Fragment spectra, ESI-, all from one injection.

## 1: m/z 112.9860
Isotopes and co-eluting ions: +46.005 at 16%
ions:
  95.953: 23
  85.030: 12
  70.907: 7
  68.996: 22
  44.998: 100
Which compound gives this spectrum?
Composition C2F3O2-; not identified further. Much of the strong signal is not assigned to this ion. Elutes at 2 s. Collision energy 30.

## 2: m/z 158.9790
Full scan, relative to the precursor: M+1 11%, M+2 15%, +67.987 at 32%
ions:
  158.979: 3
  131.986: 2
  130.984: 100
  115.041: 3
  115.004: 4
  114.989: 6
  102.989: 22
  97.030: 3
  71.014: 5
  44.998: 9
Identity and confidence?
Reads as magnesium adduct ion (MgC3H3O6-). Confidence 0.86. Elutes at 2 s. Collision energy 30.

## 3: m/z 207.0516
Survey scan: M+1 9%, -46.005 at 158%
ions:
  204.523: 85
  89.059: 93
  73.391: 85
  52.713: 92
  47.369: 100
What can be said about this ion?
Composition C7H11O7-; not identified further. A better scan would help confirm this. Much of the strong signal is not assigned to this ion. Elutes at 2 s. Collision energy 30.

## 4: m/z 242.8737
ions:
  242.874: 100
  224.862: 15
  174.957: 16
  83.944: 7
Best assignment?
Likely inorganic or metal-containing ion. A better scan would help confirm this. Confidence 0.78. Elutes at 3 s. Collision energy 30.

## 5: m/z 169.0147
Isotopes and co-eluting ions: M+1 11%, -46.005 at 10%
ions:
  169.015: 63  # precursor
  164.404: 15
  125.025: 100  # C6H5O3- loss of CO2
  59.712: 18
  53.320: 16
  50.501: 14
Identity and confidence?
Composition C7H5O5-; not identified further. A better scan would help confirm this. Confidence 0.98. Elutes at 3 s. Collision energy 30.

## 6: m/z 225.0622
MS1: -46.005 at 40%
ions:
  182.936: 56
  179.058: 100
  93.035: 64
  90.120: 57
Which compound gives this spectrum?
Tentative composition C7H13O8-. Elutes at 3 s. Collision energy 30.

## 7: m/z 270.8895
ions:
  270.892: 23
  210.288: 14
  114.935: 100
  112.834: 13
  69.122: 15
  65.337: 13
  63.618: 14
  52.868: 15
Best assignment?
Likely inorganic or metal-containing ion. A better scan would help confirm this. Confidence 0.78. Elutes at 3 s. Collision energy 30.

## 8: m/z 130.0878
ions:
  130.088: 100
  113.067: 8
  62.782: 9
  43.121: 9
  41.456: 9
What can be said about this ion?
Composition C6H12NO2-; not identified further. A better scan would help confirm this. Elutes at 3 s. Collision energy 30.

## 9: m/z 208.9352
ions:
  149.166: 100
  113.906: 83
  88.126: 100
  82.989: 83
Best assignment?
Tentative composition C5H3Cl2N2OS-. A better scan would help confirm this. Much of the strong signal is not assigned to this ion. Elutes at 4 s. Collision energy 30.

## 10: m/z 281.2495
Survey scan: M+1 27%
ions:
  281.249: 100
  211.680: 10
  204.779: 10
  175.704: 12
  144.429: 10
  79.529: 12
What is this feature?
Composition C18H33O2-; not identified further. A better scan would help confirm this. Elutes at 4 s. Collision energy 30.

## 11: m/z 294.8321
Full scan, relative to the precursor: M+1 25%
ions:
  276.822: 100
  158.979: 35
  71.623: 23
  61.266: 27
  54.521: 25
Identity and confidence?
Likely inorganic or metal-containing ion. A better scan would help confirm this. Confidence 0.78. Elutes at 4 s. Collision energy 30.

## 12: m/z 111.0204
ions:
  111.021: 100  # precursor
  80.018: 12
  41.999: 33  # CNO- loss of C3H3NO
Which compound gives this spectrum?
C4H3N2O2-; most likely C4H4N2O2 as [M-H]-. No structure assigned. A better scan would help confirm this. Confidence 0.77. Elutes at 4 s. Collision energy 30.
Structure candidates for C4H4N2O2 [M-H]-, most likely first: Uracil, O=c1cc[nH]c(=O)[nH]1, p=0.39; 4-methylidenepyrazolidine-3,5-dione, C=C1C(=O)NNC1=O, p=0.04; not listed, p=0.57

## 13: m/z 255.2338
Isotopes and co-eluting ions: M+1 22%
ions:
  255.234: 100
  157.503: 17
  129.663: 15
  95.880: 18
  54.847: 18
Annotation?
Tentative composition C16H31O2-. A better scan would help confirm this. Elutes at 4 s. Collision energy 30.

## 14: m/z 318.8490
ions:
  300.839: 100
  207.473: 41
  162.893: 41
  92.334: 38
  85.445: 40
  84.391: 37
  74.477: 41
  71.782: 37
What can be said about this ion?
Likely inorganic or metal-containing ion. A better scan would help confirm this. Confidence 0.78. Elutes at 4 s. Collision energy 30.

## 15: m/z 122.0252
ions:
  122.025: 100  # precursor
  94.030: 33  # C5H4NO- loss of CO
  49.145: 14
  41.319: 15
Annotation?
C6H4NO2-; most likely C6H5NO2 as [M-H]-. No structure assigned. A better scan would help confirm this. Confidence 0.84. Elutes at 4 s. Collision energy 30.
Structure candidates for C6H5NO2 [M-H]-, most likely first: 5-iminocyclohex-3-ene-1,2-dione, N=C1C=CC(=O)C(=O)C1, p=0.14; 5-hydroxypyridine-2-carbaldehyde, O=Cc1ccc(O)cn1, p=0.04; not listed, p=0.82

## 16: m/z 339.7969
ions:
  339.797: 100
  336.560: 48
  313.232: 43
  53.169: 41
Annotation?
Likely inorganic or metal-containing ion. A better scan would help confirm this. Confidence 0.78. Elutes at 4 s. Collision energy 30.

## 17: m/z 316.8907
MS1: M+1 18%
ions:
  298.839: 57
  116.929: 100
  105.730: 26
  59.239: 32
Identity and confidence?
Likely inorganic or metal-containing ion. A better scan would help confirm this. Confidence 0.78. Elutes at 5 s. Collision energy 30.

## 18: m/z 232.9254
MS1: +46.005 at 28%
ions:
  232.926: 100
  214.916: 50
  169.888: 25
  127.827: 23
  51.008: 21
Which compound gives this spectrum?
Likely inorganic or metal-containing ion. Confidence 0.65. Elutes at 5 s. Collision energy 30.

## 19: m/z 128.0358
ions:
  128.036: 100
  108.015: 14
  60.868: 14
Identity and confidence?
Composition C5H6NO3-; not identified further. A better scan would help confirm this. Elutes at 5 s. Collision energy 30.

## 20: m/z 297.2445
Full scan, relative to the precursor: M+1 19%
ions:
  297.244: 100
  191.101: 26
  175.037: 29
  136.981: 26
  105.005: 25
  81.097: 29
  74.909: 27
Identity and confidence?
Tentative composition C18H33O3-. Much of the strong signal is not assigned to this ion. Elutes at 5 s. Collision energy 30.

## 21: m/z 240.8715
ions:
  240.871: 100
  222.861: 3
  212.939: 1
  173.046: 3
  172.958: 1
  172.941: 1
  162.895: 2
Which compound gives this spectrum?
Likely inorganic or metal-containing ion. Confidence 0.80. Elutes at 6 s. Collision energy 30.

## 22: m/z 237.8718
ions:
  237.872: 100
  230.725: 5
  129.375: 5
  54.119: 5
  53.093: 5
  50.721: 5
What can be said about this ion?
Likely inorganic or metal-containing ion. A better scan would help confirm this. Confidence 0.78. Elutes at 6 s. Collision energy 30.

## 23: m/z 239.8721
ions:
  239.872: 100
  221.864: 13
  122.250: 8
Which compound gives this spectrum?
Likely inorganic or metal-containing ion. A better scan would help confirm this. Confidence 0.78. Elutes at 7 s. Collision energy 30.

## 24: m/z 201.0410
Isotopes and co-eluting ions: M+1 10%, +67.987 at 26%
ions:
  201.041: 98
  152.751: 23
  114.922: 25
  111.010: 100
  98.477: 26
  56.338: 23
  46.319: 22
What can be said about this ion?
Composition C8H9O6-; not identified further. A better scan would help confirm this. Elutes at 7 s. Collision energy 30.

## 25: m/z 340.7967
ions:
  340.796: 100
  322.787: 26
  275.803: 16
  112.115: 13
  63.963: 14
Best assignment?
Likely inorganic or metal-containing ion. Confidence 0.65. Elutes at 8 s. Collision energy 30.

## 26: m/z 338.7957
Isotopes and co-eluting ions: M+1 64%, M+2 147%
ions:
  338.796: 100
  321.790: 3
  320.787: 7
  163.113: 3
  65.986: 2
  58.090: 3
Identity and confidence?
Likely inorganic or metal-containing ion. Confidence 0.65. Elutes at 8 s. Collision energy 30.

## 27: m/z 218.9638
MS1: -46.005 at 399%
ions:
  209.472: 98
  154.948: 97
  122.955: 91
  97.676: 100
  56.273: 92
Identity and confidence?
Likely inorganic or metal-containing ion. A better scan would help confirm this. Confidence 0.78. Elutes at 8 s. Collision energy 30.

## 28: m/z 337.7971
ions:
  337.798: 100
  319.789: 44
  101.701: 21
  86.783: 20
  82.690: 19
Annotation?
Likely inorganic or metal-containing ion. A better scan would help confirm this. Confidence 0.78. Elutes at 8 s. Collision energy 30.

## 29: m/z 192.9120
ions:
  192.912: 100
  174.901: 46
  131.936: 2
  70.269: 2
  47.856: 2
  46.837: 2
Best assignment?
Likely inorganic or metal-containing ion. A better scan would help confirm this. Confidence 0.78. Elutes at 10 s. Collision energy 30.

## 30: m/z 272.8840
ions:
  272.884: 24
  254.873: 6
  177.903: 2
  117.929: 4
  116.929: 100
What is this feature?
Likely inorganic or metal-containing ion. Confidence 0.80. Elutes at 11 s. Collision energy 30.

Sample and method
Organism: Acinetobacter johnsonii
MS platform: Thermo Orbitrap Exploris 120
This injection: treatment: psychrophilic isolate inoculated, 6.5 C for 10 days; group: psychrophile; strain: isolate F22; material: sterilized milk culture; method: negative ion mode; chromatography: Reversed phase; ACQUITY UPLC HSS T3 (150 x 2.1mm,1.8um)
Project: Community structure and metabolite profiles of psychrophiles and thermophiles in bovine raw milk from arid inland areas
